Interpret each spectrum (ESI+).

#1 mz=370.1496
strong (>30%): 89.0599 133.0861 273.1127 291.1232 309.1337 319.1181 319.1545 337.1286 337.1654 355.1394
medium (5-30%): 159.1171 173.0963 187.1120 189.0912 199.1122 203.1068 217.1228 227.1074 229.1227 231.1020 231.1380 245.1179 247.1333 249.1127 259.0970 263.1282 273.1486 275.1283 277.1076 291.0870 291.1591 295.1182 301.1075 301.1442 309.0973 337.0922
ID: Ion formula probably C17H24NO8+. Estimated probability 0.75. Retention time: 263 s.
Peaks:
  89.0599 = C4H9O2+
  133.0861 = C6H13O3+
  159.1171 = C12H15+
  173.0963 = C12H13O+
  187.1120 = C13H15O+
  189.0912 = C12H13O2+
  199.1122 = C14H15O+
  203.1068 = C13H15O2+
  217.1228 = C14H17O2+
  227.1074 = C15H15O2+
  229.1227 = C15H17O2+
  231.1020 = C14H15O3+
  231.1380 = C15H19O2+
  245.1179 = C15H17O3+
  247.1333 = C15H19O3+
  249.1127 = C14H17O4+
  259.0970 = C15H15O4+
  263.1282 = C15H19O4+
  273.1127 = C16H17O4+
  275.1283 = C16H19O4+
  277.1076 = C15H17O5+
  291.0870 = C15H15O6+
  291.1232 = C16H19O5+
  295.1182 = C15H19O6+
  309.0973 = C15H17O7+
  309.1337 = C16H21O6+

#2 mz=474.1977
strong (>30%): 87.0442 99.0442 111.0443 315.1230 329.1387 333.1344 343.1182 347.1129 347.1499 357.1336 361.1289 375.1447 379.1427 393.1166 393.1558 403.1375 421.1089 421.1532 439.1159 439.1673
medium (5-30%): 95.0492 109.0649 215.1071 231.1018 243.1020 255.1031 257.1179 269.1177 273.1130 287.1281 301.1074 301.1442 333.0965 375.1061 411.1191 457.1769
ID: Likely formula C21H28O11 ([M+NH4]+, ion C21H32NO11+). Estimated probability 0.86. Retention time: 263 s.
Peaks:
  87.0442 = C4H7O2+
  95.0492 = C6H7O+
  99.0442 = C5H7O2+
  109.0649 = C7H9O+
  111.0443 = C6H7O2+
  215.1071 = C14H15O2+
  231.1018 = C14H15O3+
  243.1020 = C15H15O3+
  257.1179 = C16H17O3+
  301.1442 = C18H21O4+
  315.1230 = C18H19O5+
  329.1387 = C19H21O5+
  333.1344 = C18H21O6+
  343.1182 = C19H19O6+
  347.1129 = C18H19O7+
  347.1499 = C19H23O6+
  357.1336 = C20H21O6+
  361.1289 = C19H21O7+
  375.1447 = C20H23O7+
  393.1558 = C20H25O8+

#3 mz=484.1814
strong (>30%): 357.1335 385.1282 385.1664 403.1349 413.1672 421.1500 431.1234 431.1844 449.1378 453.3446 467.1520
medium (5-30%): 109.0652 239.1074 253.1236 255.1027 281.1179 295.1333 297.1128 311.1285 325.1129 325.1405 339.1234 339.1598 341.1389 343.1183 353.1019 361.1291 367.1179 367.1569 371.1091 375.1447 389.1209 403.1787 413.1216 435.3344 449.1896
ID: Likely formula C22H26O11 ([M+NH4]+, ion C22H30NO11+). Retention time: 264 s.

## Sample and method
Source given for the study: environmental samples
Instrument: Q Exactive
Study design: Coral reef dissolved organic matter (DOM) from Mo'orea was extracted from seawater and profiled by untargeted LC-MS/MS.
Material: seawater DOM (PPL extract)
Setting: coral reef, Mo'orea
Method: Q Exactive LC-MS/MS, PPL extract
Project: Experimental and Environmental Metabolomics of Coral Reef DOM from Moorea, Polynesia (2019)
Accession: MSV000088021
